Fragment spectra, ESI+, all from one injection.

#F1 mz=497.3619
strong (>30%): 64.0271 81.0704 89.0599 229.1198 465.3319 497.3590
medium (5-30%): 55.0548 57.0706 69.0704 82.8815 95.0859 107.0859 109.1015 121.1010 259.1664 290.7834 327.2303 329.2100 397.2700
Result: Low-mass fragments fit 109.1015 C8H13+, 107.0859 C8H11+, 95.0859 C7H11+, 89.0599 C4H9O2+, 81.0704 C6H9+, 69.0704 C5H9+, 55.0548 C4H7+. Commonly read as 89.0599 (polyethylene glycol unit), though other structures fit. No confident formula. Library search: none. Eluted at 479 s.

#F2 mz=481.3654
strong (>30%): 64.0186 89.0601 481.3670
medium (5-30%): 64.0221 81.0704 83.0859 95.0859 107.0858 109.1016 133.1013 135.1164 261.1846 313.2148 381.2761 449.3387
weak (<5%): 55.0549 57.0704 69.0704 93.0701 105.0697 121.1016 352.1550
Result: Low-mass fragments fit 133.1013 C10H13+, 109.1016 C8H13+, 107.0858 C8H11+, 105.0697 C8H9+, 95.0859 C7H11+, 93.0701 C7H9+, 89.0601 C4H9O2+, 83.0859 C6H11+, 81.0704 C6H9+, 69.0704 C5H9+, 64.0186 C4H2N+, 57.0704 C4H9+. Commonly read as 89.0601 (polyethylene glycol unit), though other structures fit. No confident formula. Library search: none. Eluted at 480 s.

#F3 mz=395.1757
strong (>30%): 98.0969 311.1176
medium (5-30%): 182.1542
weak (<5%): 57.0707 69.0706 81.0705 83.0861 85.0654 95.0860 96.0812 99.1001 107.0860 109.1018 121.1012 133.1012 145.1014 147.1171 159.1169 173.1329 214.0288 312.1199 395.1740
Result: Low-mass fragments fit 98.0969 C6H12N+. No confident formula. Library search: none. Eluted at 480 s.

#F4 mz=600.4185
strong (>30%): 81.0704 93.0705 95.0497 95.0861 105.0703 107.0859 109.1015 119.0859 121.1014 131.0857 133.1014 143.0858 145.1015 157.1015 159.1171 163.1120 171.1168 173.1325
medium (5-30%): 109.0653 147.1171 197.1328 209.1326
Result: Low-mass fragments fit 173.1325 C13H17+, 171.1168 C13H15+, 163.1120 C11H15O+, 159.1171 C12H15+, 157.1015 C12H13+, 147.1171 C11H15+, 145.1015 C11H13+, 143.0858 C11H11+, 133.1014 C10H13+, 131.0857 C10H11+, 119.0859 C9H11+, 109.1015 C8H13+, 109.0653 C7H9O+, 107.0859 C8H11+, 105.0703 C8H9+, 95.0861 C7H11+, 95.0497 C6H7O+, 93.0705 C7H9+, 81.0704 C6H9+. No confident formula. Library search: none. Eluted at 480 s.

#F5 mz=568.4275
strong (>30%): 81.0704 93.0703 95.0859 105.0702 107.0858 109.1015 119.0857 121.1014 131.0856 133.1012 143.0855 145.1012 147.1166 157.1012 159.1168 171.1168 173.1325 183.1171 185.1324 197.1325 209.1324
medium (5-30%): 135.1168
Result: Low-mass fragments fit 173.1325 C13H17+, 171.1168 C13H15+, 159.1168 C12H15+, 157.1012 C12H13+, 147.1166 C11H15+, 145.1012 C11H13+, 143.0855 C11H11+, 135.1168 C10H15+, 133.1012 C10H13+, 131.0856 C10H11+, 119.0857 C9H11+, 109.1015 C8H13+, 107.0858 C8H11+, 105.0702 C8H9+, 95.0859 C7H11+, 93.0703 C7H9+, 81.0704 C6H9+. No confident formula. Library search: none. Eluted at 481 s.

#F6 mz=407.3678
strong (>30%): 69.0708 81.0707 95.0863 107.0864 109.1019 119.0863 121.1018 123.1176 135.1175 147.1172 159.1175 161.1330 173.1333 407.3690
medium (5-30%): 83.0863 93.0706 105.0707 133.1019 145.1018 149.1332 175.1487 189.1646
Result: Low-mass fragments fit 173.1333 C13H17+, 161.1330 C12H17+, 159.1175 C12H15+, 149.1332 C11H17+, 147.1172 C11H15+, 145.1018 C11H13+, 135.1175 C10H15+, 133.1019 C10H13+. No confident formula. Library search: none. Eluted at 481 s.

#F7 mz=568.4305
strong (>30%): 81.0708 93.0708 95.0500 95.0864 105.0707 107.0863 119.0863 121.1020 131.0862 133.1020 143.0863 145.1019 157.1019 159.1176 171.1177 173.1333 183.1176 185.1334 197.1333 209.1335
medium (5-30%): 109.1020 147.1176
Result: Low-mass fragments fit 173.1333 C13H17+, 159.1176 C12H15+, 157.1019 C12H13+, 145.1019 C11H13+, 131.0862 C10H11+. No confident formula. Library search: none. Eluted at 482 s.

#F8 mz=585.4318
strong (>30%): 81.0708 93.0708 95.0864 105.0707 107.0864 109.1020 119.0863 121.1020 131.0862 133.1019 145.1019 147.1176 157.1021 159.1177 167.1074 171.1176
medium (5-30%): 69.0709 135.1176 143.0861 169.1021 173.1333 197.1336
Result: Low-mass fragments fit 171.1176 C13H15+, 167.1074 C10H15O2+, 145.1019 C11H13+, 143.0861 C11H11+, 135.1176 C10H15+, 133.1019 C10H13+, 131.0862 C10H11+. No confident formula. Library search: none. Eluted at 482 s.

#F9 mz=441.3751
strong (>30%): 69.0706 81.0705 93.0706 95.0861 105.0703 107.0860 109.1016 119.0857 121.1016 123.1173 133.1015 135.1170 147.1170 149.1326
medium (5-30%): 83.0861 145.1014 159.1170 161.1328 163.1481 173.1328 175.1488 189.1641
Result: Low-mass fragments fit 173.1328 C13H17+, 163.1481 C12H19+, 161.1328 C12H17+, 159.1170 C12H15+, 149.1326 C11H17+, 147.1170 C11H15+, 145.1014 C11H13+, 135.1170 C10H15+, 133.1015 C10H13+, 123.1173 C9H15+, 119.0857 C9H11+, 109.1016 C8H13+, 107.0860 C8H11+, 105.0703 C8H9+, 95.0861 C7H11+, 83.0861 C6H11+, 81.0705 C6H9+. No confident formula. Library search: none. Eluted at 482 s.

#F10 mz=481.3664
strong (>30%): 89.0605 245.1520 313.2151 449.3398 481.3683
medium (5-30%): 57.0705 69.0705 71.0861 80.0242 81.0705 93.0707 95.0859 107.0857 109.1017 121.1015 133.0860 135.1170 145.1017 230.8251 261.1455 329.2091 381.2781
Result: Low-mass fragments fit 145.1017 C11H13+, 135.1170 C10H15+, 133.0860 C6H13O3+, 109.1017 C8H13+, 107.0857 C8H11+, 95.0859 C7H11+, 80.0242 C3H2N3+, 71.0861 C5H11+, 69.0705 C5H9+. Commonly read as 133.0860 (polyethylene glycol unit), though other structures fit. No confident formula. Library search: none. Eluted at 483 s.

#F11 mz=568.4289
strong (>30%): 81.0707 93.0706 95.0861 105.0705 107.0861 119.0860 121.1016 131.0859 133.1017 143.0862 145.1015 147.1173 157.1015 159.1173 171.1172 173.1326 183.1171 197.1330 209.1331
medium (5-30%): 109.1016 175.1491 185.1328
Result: Low-mass fragments fit 173.1326 C13H17+, 171.1172 C13H15+, 159.1173 C12H15+, 157.1015 C12H13+, 147.1173 C11H15+, 145.1015 C11H13+, 143.0862 C11H11+, 133.1017 C10H13+, 131.0859 C10H11+, 119.0860 C9H11+, 109.1016 C8H13+, 107.0861 C8H11+, 105.0705 C8H9+, 95.0861 C7H11+. No confident formula. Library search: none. Eluted at 484 s.

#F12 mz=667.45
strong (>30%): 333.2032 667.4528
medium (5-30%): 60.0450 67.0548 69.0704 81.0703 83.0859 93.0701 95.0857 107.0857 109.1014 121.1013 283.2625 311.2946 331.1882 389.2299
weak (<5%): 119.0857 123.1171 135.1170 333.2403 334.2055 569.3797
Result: Low-mass fragments fit 135.1170 C10H15+, 123.1171 C9H15+, 119.0857 C9H11+, 109.1014 C8H13+, 107.0857 C8H11+, 95.0857 C7H11+, 93.0701 C7H9+, 83.0859 C6H11+, 81.0703 C6H9+, 69.0704 C5H9+, 67.0548 C5H7+. No confident formula. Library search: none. Eluted at 485 s.

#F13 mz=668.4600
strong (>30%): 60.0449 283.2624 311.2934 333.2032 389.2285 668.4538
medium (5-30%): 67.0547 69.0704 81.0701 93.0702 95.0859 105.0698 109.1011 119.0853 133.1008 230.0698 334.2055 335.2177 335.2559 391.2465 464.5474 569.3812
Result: Low-mass fragments fit 119.0853 C9H11+, 109.1011 C8H13+, 105.0698 C8H9+, 95.0859 C7H11+, 93.0702 C7H9+, 81.0701 C6H9+, 69.0704 C5H9+, 67.0547 C5H7+, 60.0449 C2H6NO+. No confident formula. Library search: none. Eluted at 486 s.

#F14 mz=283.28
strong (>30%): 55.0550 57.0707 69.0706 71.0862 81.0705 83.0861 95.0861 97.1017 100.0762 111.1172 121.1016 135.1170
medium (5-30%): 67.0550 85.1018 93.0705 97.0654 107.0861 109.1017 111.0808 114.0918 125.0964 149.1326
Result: Low-mass fragments fit 83.0861 C6H11+, 81.0705 C6H9+. No confident formula. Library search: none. Eluted at 486 s.

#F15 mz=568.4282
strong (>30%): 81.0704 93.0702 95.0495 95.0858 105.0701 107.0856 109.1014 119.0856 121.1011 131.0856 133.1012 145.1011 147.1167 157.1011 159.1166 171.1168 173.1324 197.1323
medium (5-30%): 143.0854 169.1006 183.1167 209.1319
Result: Low-mass fragments fit 173.1324 C13H17+, 171.1168 C13H15+, 159.1166 C12H15+, 157.1011 C12H13+, 147.1167 C11H15+, 145.1011 C11H13+, 143.0854 C11H11+, 133.1012 C10H13+, 131.0856 C10H11+, 119.0856 C9H11+, 109.1014 C8H13+, 107.0856 C8H11+, 105.0701 C8H9+, 95.0858 C7H11+, 95.0495 C6H7O+, 93.0702 C7H9+, 81.0704 C6H9+. No confident formula. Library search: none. Eluted at 488 s.

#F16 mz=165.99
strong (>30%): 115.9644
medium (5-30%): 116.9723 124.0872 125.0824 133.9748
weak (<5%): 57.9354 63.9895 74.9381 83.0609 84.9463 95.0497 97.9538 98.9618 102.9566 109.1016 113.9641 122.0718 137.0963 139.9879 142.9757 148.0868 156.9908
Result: Reads as inorganic or metal-containing ion. Confidence 0.80. Eluted at 489 s.

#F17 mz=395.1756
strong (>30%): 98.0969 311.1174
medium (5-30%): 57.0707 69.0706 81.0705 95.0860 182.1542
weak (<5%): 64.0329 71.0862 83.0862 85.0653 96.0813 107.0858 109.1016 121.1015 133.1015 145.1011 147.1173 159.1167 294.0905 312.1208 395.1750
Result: Low-mass fragments fit 98.0969 C6H12N+, 95.0860 C7H11+, 81.0705 C6H9+. No confident formula. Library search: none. Eluted at 489 s.

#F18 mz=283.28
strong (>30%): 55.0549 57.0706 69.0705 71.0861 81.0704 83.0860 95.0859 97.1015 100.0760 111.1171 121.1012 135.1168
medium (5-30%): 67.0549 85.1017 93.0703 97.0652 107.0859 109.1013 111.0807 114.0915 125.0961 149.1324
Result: Low-mass fragments fit 83.0860 C6H11+, 81.0704 C6H9+, 71.0861 C5H11+, 69.0705 C5H9+, 67.0549 C5H7+. No confident formula. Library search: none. Eluted at 490 s.

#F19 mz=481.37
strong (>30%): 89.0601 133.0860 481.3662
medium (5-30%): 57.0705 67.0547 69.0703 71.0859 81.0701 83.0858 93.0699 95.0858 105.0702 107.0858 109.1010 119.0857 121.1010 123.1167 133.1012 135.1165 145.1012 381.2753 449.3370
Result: Low-mass fragments fit 145.1012 C11H13+, 135.1165 C10H15+, 133.1012 C10H13+, 133.0860 C6H13O3+, 123.1167 C9H15+, 119.0857 C9H11+, 109.1010 C8H13+, 107.0858 C8H11+, 105.0702 C8H9+, 95.0858 C7H11+, 93.0699 C7H9+, 89.0601 C4H9O2+, 83.0858 C6H11+, 81.0701 C6H9+, 71.0859 C5H11+, 69.0703 C5H9+, 67.0547 C5H7+, 57.0705 C4H9+. Commonly read as 133.0860 (polyethylene glycol unit), 89.0601 (polyethylene glycol unit), though other structures fit. No confident formula. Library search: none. Eluted at 491 s.

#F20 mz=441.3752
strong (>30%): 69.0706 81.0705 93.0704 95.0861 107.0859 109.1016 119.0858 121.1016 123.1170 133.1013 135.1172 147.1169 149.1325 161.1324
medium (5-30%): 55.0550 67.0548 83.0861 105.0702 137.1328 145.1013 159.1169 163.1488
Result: Low-mass fragments fit 163.1488 C12H19+, 161.1324 C12H17+, 159.1169 C12H15+, 149.1325 C11H17+, 147.1169 C11H15+, 145.1013 C11H13+, 137.1328 C10H17+, 135.1172 C10H15+, 133.1013 C10H13+, 123.1170 C9H15+, 119.0858 C9H11+, 109.1016 C8H13+, 107.0859 C8H11+, 105.0702 C8H9+, 95.0861 C7H11+, 93.0704 C7H9+, 83.0861 C6H11+, 81.0705 C6H9+, 67.0548 C5H7+. No confident formula. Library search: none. Eluted at 492 s.

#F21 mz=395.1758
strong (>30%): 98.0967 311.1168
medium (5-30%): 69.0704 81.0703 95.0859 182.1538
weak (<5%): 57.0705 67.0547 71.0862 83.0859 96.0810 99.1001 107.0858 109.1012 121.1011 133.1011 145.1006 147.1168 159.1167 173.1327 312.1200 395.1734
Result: Low-mass fragments fit 98.0967 C6H12N+, 95.0859 C7H11+, 81.0703 C6H9+, 69.0704 C5H9+. No confident formula. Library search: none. Eluted at 493 s.

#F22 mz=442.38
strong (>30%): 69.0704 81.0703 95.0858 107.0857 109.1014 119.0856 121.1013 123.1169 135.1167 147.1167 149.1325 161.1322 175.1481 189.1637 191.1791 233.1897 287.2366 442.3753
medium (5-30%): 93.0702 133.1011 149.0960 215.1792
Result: Low-mass fragments fit 161.1322 C12H17+, 149.1325 C11H17+, 149.0960 C10H13O+, 147.1167 C11H15+, 135.1167 C10H15+, 133.1011 C10H13+, 123.1169 C9H15+, 119.0856 C9H11+, 109.1014 C8H13+, 107.0857 C8H11+, 95.0858 C7H11+, 93.0702 C7H9+, 81.0703 C6H9+, 69.0704 C5H9+. No confident formula. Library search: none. Eluted at 494 s.

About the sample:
Sample origin: Euphorbiaceae
Instrument: Q-Exactive Plus
Preparation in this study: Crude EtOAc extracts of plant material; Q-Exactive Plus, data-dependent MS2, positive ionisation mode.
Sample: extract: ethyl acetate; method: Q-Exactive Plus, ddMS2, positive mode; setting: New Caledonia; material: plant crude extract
Study: New Caledonian Euphorbiaceae part1
Keywords: euphorbiaceae, new-caledonia
Repository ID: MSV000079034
